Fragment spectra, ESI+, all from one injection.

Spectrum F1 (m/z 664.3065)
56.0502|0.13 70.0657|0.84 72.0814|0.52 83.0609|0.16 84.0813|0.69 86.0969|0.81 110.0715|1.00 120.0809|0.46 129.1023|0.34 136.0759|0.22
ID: Small ions: 120.0809 C8H10N+, 86.0969 C5H12N+, 84.0813 C5H10N+, 83.0609 C4H7N2+, 72.0814 C4H10N+, 70.0657 C4H8N+, 56.0502 C3H6N+. Commonly read as 120.0809 (phenylalanine immonium), 86.0969 (leucine or isoleucine immonium), 84.0813 (lysine or pipecolate immonium), though other structures fit. It comes off at 2.4 min.

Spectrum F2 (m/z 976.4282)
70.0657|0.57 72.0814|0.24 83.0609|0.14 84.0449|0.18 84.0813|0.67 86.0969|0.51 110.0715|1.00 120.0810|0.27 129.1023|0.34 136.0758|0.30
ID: Small ions: 120.0810 C8H10N+, 86.0969 C5H12N+, 84.0813 C5H10N+, 84.0449 C4H6NO+, 83.0609 C4H7N2+, 72.0814 C4H10N+, 70.0657 C4H8N+. Commonly read as 120.0810 (phenylalanine immonium), 86.0969 (leucine or isoleucine immonium), 84.0813 (lysine or pipecolate immonium), though other structures fit. It comes off at 2.4 min.

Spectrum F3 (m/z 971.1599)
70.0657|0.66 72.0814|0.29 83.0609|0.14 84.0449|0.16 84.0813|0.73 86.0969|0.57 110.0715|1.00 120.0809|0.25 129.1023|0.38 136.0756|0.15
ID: Small ions: 120.0809 C8H10N+, 86.0969 C5H12N+, 84.0813 C5H10N+, 84.0449 C4H6NO+, 83.0609 C4H7N2+, 72.0814 C4H10N+, 70.0657 C4H8N+. Commonly read as 120.0809 (phenylalanine immonium), 86.0969 (leucine or isoleucine immonium), 84.0813 (lysine or pipecolate immonium), though other structures fit. It comes off at 2.4 min.

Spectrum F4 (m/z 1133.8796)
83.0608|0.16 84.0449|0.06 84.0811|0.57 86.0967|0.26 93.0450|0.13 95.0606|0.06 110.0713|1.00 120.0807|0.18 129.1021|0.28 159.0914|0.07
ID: Small ions: 159.0914 C10H11N2+, 120.0807 C8H10N+, 110.0713 C5H8N3+, 95.0606 C5H7N2+, 93.0450 C5H5N2+, 86.0967 C5H12N+, 84.0811 C5H10N+, 84.0449 C4H6NO+, 83.0608 C4H7N2+. Commonly read as 120.0807 (phenylalanine immonium), 110.0713 (histidine immonium), 86.0967 (leucine or isoleucine immonium), though other structures fit. It comes off at 2.4 min.

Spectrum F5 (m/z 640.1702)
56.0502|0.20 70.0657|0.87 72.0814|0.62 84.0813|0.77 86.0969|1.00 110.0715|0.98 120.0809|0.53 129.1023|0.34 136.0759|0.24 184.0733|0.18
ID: Small ions: 120.0809 C8H10N+, 86.0969 C5H12N+, 84.0813 C5H10N+, 72.0814 C4H10N+, 70.0657 C4H8N+, 56.0502 C3H6N+. Commonly read as 120.0809 (phenylalanine immonium), 84.0813 (lysine or pipecolate immonium), 70.0657 (proline immonium), though other structures fit. It comes off at 2.4 min.

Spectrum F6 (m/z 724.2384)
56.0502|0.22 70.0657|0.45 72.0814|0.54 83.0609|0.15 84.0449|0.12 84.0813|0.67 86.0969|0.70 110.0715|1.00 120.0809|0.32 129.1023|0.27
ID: Small ions: 120.0809 C8H10N+, 86.0969 C5H12N+, 84.0813 C5H10N+, 84.0449 C4H6NO+, 83.0609 C4H7N2+, 72.0814 C4H10N+, 70.0657 C4H8N+, 56.0502 C3H6N+. Commonly read as 120.0809 (phenylalanine immonium), 86.0969 (leucine or isoleucine immonium), 84.0813 (lysine or pipecolate immonium), though other structures fit. It comes off at 2.5 min.

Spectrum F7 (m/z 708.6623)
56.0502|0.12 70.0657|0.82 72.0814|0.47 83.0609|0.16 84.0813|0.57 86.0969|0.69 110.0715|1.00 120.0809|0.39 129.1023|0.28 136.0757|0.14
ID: Small ions: 120.0809 C8H10N+, 86.0969 C5H12N+, 84.0813 C5H10N+, 83.0609 C4H7N2+, 72.0814 C4H10N+, 70.0657 C4H8N+, 56.0502 C3H6N+. Commonly read as 120.0809 (phenylalanine immonium), 86.0969 (leucine or isoleucine immonium), 84.0813 (lysine or pipecolate immonium), though other structures fit. It comes off at 2.4 min.

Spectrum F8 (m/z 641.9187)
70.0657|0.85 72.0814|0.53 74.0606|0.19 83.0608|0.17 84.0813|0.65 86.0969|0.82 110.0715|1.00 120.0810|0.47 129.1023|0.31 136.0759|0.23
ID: Small ions: 120.0810 C8H10N+, 86.0969 C5H12N+, 84.0813 C5H10N+, 83.0608 C4H7N2+, 74.0606 C3H8NO+, 72.0814 C4H10N+, 70.0657 C4H8N+. Commonly read as 120.0810 (phenylalanine immonium), 86.0969 (leucine or isoleucine immonium), 84.0813 (lysine or pipecolate immonium), though other structures fit. It comes off at 2.4 min.

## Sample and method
Source: Golden Syrian hamster
Acquired on: Q Exactive Plus
This injection: method: C8 column, positive mode, Q Exactive Plus; treatment: antibiotics; health: infected with Leishmania donovani; material: spleen
Study: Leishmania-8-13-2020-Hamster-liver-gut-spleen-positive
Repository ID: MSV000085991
